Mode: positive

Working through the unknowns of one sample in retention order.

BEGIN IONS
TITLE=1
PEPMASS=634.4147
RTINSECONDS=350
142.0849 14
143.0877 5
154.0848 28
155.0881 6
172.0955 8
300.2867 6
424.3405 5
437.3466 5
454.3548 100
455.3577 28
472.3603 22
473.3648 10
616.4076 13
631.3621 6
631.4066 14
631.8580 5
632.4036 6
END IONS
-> Best ion formula, uncertain: C31H57N5NaO7+. This ion alone may not settle the call.
Peaks: 454.3548 C29H46N2O2+•; 154.0848 C6H10N4O+•

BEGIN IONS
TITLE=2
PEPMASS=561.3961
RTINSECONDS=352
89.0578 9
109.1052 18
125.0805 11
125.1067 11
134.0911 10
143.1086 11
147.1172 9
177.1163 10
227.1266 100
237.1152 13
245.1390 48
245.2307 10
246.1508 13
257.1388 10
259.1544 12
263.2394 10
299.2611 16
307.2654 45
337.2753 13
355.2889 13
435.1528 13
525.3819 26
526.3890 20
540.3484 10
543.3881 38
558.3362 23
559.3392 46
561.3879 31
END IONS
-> Best ion formula, uncertain: C28H58NaO9+. This scan alone may not settle the call.

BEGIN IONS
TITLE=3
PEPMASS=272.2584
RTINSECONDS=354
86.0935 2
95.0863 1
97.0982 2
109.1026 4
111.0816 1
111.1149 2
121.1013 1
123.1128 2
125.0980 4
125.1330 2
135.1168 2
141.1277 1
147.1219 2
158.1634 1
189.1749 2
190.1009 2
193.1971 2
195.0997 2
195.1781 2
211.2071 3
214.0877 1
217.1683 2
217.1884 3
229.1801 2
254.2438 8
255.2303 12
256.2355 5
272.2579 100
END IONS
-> Ion formula C16H34NO2+; adduct and structure open.

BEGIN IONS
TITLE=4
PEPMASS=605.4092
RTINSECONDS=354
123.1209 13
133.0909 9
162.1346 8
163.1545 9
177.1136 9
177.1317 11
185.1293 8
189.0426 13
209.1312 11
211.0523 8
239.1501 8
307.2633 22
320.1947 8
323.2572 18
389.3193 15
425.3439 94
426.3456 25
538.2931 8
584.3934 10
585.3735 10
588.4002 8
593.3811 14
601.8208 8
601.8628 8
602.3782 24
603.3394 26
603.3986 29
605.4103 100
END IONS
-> Mass differences fit C6H12O6 to 425.3439. By mass alone: 163.1545 C6H19N4O+.

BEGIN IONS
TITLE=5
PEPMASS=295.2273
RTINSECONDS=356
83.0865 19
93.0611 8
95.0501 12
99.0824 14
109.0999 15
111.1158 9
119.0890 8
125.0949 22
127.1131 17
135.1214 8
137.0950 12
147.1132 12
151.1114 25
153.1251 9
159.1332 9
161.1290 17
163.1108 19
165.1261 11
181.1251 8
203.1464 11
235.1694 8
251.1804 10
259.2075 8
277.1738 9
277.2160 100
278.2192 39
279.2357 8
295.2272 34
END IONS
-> Ion formula C18H31O3+; adduct and structure open.

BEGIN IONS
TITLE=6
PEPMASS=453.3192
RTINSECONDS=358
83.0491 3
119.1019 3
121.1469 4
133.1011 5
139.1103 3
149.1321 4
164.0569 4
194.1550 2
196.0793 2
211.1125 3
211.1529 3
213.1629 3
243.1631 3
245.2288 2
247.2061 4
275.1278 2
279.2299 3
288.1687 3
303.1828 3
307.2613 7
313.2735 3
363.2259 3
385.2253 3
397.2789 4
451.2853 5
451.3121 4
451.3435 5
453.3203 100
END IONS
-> Best ion formula, uncertain: C24H46NaO6+. This scan alone may not settle the call.

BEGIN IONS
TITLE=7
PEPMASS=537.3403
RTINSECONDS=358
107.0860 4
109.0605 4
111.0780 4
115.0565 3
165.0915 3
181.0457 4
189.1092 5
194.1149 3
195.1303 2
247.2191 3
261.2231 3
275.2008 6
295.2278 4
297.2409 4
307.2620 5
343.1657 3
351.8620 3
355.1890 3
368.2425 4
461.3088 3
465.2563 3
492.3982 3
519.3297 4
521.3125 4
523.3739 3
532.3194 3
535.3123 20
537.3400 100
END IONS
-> Best ion formula, uncertain: C30H49O8+. This scan alone may not settle the call.

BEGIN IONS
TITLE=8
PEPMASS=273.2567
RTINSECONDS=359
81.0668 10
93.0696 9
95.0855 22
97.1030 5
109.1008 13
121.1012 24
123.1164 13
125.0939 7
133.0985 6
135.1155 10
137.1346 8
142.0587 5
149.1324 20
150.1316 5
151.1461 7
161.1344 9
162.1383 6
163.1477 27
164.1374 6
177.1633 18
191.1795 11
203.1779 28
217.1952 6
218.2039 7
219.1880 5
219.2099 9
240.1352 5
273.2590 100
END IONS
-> Best ion formula, uncertain: C20H33+.

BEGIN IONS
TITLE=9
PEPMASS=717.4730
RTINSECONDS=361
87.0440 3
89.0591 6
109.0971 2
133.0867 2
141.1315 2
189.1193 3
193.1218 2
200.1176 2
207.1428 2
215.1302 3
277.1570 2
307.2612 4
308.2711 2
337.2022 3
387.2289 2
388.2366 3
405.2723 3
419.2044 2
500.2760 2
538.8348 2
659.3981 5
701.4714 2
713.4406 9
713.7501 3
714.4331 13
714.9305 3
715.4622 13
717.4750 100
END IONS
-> By mass alone: 89.0591 C4H9O2+, 87.0440 C4H7O2+.

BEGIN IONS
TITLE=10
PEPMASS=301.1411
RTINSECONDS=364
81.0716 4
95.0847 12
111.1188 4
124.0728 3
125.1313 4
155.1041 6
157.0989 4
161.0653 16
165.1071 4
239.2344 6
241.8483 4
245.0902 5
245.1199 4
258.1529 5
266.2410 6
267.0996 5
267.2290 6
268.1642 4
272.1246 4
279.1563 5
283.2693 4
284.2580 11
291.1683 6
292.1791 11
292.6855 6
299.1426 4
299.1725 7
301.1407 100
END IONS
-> Best ion formula, uncertain: C16H22NaO4+. This scan alone may not settle the call.

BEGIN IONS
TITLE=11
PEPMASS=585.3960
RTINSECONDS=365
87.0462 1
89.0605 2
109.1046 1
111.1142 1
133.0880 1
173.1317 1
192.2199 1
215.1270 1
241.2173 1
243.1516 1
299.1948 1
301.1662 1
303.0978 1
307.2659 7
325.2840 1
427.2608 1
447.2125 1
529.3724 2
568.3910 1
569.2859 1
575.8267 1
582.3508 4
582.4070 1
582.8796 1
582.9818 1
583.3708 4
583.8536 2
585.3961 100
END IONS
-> Best ion formula, uncertain: C30H58NaO9+. This spectrum alone may not be enough to confirm it.

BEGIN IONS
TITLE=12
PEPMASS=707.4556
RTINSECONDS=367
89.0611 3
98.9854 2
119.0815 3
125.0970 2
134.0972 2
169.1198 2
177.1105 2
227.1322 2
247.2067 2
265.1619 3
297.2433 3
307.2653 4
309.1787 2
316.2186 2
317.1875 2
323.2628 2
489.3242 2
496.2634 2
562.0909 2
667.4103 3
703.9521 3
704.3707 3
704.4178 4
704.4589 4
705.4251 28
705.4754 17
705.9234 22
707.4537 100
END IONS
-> Best ion formula, uncertain: C34H68NaO13+. This scan alone may not settle the call.

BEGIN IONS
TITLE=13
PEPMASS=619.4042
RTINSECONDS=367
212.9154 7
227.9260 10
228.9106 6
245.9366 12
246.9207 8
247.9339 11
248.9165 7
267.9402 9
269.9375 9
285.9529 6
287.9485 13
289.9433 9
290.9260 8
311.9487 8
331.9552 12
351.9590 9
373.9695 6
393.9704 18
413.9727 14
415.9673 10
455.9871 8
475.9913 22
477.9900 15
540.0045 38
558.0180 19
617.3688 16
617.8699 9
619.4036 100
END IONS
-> Best ion formula, uncertain: C30H60NaO11+. This scan alone may not settle the call. Some main peaks are unassigned, so the spectrum may be mixed.

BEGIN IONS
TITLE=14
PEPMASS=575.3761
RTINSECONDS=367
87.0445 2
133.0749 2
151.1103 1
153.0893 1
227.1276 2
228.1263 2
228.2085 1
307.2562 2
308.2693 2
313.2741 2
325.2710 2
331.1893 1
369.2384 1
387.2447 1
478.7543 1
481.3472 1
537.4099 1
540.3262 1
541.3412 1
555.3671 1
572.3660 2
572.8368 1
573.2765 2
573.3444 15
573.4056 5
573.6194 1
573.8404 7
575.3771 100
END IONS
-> Best ion formula, uncertain: C28H56NaO10+. This scan alone may not settle the call.

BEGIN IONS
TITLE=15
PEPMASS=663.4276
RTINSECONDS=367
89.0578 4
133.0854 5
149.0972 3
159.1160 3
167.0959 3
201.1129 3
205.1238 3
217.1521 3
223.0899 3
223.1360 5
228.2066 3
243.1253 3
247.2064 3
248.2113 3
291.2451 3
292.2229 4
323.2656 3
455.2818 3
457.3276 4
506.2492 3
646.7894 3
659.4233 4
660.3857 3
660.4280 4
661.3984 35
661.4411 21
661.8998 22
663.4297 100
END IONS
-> Best ion formula, uncertain: C32H64NaO12+. This ion alone may not settle the call.

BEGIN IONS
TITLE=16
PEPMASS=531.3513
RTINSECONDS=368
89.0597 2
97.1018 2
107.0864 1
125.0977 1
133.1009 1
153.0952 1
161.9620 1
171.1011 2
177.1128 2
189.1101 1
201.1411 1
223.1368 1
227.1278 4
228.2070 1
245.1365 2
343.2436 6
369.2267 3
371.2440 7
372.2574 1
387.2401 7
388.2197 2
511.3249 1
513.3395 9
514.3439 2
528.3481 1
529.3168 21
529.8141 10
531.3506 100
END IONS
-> Best ion formula, uncertain: C26H52NaO9+. This ion alone may not settle the call.

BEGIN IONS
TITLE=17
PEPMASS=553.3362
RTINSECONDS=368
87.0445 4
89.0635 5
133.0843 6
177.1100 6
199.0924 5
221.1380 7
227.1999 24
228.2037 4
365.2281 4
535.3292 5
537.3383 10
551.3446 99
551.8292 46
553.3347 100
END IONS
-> Best ion formula, uncertain: C30H49O9+. This scan alone may not settle the call.

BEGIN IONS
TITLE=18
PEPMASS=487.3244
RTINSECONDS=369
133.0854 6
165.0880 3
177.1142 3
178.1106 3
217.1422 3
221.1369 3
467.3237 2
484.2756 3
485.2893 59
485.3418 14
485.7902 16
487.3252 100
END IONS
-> Best ion formula, uncertain: C24H48NaO8+. This ion alone may not settle the call.

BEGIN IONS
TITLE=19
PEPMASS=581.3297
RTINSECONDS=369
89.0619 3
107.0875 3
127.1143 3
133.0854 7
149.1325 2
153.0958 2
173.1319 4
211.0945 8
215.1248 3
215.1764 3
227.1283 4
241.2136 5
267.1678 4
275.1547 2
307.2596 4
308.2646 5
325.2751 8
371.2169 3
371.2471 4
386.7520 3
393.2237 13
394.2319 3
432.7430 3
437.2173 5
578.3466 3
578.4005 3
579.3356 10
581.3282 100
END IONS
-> Ion formula C29H50NaO10+; adduct and structure open. This scan alone may not settle the call.
